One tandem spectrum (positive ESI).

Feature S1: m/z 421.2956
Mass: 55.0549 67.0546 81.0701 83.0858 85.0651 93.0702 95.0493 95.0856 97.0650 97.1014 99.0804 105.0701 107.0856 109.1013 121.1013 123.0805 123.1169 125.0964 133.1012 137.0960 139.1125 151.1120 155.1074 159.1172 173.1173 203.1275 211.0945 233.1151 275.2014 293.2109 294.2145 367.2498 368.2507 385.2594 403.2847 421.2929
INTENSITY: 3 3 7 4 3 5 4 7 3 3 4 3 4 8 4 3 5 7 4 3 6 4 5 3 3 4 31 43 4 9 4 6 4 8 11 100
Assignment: Ion formula probably C25H41O5+. Retention time: 4.3 min.

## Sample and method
Sample origin: Homo sapiens
MS platform: Q Exactive
Clinical group: healthy
Extract: ethanol-water (9:1)
Method: C18 positive ESI, Q Exactive
Material: vagina
Data set: Amerindians UrbanizationGradient
MassIVE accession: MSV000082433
